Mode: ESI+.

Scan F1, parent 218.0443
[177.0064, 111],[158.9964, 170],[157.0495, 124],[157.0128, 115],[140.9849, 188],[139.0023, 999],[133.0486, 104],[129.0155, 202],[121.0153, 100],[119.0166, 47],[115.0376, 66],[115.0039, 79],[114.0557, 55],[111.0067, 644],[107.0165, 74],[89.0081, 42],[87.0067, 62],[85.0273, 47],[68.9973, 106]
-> Small ions: 114.0557 C5H8NO2+. Observed at 1.0 min.

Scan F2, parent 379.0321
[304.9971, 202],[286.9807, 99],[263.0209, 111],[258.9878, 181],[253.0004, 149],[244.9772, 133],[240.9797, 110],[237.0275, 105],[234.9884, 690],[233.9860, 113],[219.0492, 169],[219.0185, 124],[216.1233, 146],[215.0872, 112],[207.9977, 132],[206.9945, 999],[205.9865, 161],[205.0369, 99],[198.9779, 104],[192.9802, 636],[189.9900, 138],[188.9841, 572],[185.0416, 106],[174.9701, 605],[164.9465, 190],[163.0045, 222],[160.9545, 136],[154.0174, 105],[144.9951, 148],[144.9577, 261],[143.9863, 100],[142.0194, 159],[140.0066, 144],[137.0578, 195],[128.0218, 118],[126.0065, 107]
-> Likely inorganic or metal-containing ion. Observed at 0.6 min.

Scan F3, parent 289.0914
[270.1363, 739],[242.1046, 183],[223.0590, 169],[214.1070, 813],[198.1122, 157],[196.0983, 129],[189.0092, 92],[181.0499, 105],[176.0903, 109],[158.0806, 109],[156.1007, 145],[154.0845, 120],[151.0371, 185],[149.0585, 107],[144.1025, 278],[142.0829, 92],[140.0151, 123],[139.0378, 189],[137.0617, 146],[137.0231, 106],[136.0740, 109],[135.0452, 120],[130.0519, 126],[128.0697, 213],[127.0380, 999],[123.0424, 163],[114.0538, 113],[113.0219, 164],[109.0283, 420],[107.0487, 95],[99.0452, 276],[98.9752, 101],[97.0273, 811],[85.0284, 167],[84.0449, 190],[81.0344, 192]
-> Best ion formula, uncertain: C12H17O8+. This scan alone may not settle the call. Observed at 0.5 min.

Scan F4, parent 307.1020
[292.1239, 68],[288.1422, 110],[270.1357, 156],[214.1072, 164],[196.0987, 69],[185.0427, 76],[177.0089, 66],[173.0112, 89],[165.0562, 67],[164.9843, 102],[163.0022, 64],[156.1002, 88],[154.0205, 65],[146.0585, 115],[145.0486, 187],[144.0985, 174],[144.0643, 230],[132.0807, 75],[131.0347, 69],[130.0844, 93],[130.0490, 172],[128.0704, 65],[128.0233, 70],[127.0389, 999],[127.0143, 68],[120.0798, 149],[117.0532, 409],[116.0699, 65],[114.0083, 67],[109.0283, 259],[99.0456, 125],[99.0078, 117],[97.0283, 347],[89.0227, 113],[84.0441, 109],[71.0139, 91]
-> Mass differences fit C6H10O5 to 145.0486, C6H12O6 to 127.0389. Small ions: 117.0532 C5H9O3+, 116.0699 C5H10NO2+, 99.0078 C4H3O3+, 89.0227 C3H5O3+, 71.0139 C3H3O2+. Observed at 0.6 min.

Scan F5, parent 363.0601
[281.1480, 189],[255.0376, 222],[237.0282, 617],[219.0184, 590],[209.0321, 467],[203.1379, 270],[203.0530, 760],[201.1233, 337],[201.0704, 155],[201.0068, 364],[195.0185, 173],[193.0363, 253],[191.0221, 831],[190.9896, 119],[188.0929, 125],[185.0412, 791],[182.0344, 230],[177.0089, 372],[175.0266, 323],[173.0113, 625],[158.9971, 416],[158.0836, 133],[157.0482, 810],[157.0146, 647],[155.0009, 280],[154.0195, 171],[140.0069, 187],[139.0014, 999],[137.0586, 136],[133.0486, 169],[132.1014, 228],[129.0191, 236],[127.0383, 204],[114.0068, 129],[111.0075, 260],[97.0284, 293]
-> Mass differences fit C6H10O5 to 201.0068. Observed at 0.6 min.

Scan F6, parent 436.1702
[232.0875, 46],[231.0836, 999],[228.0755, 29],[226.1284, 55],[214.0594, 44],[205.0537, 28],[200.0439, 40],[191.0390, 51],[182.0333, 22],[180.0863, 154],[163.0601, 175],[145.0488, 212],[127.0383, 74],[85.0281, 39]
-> Tentative formulas, best first: C20H26N3O8+ (93% of fragment height). Observed at 0.5 min.

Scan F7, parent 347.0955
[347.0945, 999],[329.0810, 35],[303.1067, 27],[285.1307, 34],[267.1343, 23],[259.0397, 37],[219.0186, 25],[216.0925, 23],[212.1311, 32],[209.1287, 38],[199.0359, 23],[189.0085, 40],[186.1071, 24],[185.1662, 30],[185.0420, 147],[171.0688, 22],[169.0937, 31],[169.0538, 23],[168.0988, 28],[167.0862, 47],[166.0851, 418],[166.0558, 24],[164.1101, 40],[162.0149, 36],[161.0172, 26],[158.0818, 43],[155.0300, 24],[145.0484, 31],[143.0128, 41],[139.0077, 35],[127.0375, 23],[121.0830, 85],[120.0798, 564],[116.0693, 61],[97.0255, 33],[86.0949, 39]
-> Mass differences fit C6H10O5 to 185.0420. Small ions: 116.0693 C5H10NO2+. Observed at 0.5 min.

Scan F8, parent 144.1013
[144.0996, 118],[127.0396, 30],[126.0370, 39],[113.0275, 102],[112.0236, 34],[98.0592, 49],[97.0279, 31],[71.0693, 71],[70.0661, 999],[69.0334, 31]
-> Best ion formula, uncertain: C7H14NO2+. Observed at 0.4 min.
Fragment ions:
- 70.0661 C4H8N+
- 98.0592 C5H8NO+

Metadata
Source given for the study: food fermentation metagenome
Instrument: maXis
Study design: Untargeted LC-MS/MS metabolomics of commercial and homemade fermented beverages and related liquid foods (beer, wine, kombucha, spirits, kefir and others) from the Global FoodOmics project. Samples differ by product type and there is no experimental intervention.
Preparation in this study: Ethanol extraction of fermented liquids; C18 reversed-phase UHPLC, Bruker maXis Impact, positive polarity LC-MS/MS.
Sample: method: C18 RP-UHPLC, positive mode, maXis Impact; material: Wine_table_red; setting: beverage; extract: ethanol; food ontology: port, red
Title: GFOP - Food - Plate3 fermentedLQ
